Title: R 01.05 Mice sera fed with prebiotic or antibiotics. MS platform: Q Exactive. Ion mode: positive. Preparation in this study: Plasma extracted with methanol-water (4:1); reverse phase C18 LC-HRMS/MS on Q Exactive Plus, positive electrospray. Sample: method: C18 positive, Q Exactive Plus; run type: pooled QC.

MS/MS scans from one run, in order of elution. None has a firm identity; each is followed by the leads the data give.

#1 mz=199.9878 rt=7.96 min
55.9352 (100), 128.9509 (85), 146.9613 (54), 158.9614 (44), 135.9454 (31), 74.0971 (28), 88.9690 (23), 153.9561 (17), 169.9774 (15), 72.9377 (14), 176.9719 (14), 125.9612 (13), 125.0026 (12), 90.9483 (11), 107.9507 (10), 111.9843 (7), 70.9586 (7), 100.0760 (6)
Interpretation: Reads as inorganic or metal-containing ion.

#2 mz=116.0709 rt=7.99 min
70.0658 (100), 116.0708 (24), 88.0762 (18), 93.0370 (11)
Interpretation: [M+H]+ of C5H9NO2; best candidate, uncertain: Proline, O=C(O)C1CCCN1.
Candidates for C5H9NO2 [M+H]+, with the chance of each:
0.64 Proline, O=C(O)C1CCCN1
0.36 other
Annotated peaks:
70.0658 C4H8N+ (CH2O2 lost)
88.0762 C4H10NO+ (CO lost)
116.0708 C5H10NO2+ precursor

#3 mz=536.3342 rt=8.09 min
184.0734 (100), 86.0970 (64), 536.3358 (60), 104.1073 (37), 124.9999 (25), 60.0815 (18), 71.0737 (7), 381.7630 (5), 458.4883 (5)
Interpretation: A weak lead: LPC 18:2;O, C26H50NO8P, [M+H]+.
Annotated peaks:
60.0815 C3H10N+
86.0970 C5H12N+
104.1073 C5H14NO+
124.9999 C2H6O4P+
184.0734 C5H15NO4P+
536.3358 C26H51NO8P+ precursor

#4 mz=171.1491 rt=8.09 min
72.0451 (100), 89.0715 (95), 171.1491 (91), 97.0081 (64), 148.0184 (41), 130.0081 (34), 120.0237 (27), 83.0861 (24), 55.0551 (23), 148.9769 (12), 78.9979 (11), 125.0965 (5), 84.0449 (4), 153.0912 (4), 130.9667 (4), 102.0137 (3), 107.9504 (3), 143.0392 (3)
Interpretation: C9H19N2O+; most likely C9H18N2O as [M+H]+. No structure assigned.
Candidates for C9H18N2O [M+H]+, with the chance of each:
0.43 3-Cyclohexyl-1,1-dimethylurea, CN(C)C(=O)NC1CCCCC1
0.57 other
Annotated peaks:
55.0551 C4H7+
72.0451 C3H6NO+ (C6H13N lost)
83.0861 C6H11+ (C3H8N2O lost)
84.0449 C4H6NO+ (C5H13N lost)
89.0715 C3H9N2O+ (C6H10 lost)
125.0965 C8H13O+ (CH6N2 lost)
171.1491 C9H19N2O+ precursor

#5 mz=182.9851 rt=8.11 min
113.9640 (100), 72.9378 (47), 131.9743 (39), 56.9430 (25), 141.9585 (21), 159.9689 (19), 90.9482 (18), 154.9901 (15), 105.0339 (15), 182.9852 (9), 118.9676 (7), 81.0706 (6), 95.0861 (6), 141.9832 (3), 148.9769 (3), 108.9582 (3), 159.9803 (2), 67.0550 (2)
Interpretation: Reads as inorganic or metal-containing ion.

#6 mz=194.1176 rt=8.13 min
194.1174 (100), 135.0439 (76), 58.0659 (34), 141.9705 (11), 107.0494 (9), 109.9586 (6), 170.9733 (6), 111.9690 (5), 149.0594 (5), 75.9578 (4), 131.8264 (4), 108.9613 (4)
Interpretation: Ion formula C11H16NO2+; adduct and structure open. A better scan would help confirm this.
Candidates, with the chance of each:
0.05 4-[2-(methylamino)propyl]benzoic acid, CNC(C)Cc1ccc(C(=O)O)cc1 as [M+H]+
0.05 3,4-Methylenedioxy-N-methylamphetamine (MDMA), CNC(C)Cc1ccc2c(c1)OCO2 as [M+H]+
0.05 (4-carboxyphenyl)methyl-trimethylazanium, C[N+](C)(C)Cc1ccc(C(=O)O)cc1 as [M]+
0.85 other
Annotated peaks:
58.0659 C3H8N+
107.0494 C7H7O+ (C4H9NO lost)
135.0439 C8H7O2+ (C3H9N lost)
149.0594 C9H9O2+ (C2H7N lost)
194.1174 C11H16NO2+ precursor

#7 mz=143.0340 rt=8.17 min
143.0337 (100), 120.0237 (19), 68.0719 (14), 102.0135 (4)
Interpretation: Best ion formula, uncertain: C6H7O4+.

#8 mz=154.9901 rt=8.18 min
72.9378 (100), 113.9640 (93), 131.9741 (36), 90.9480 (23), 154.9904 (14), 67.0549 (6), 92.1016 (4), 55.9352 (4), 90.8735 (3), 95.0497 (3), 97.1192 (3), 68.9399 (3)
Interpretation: Reads as inorganic or metal-containing ion.
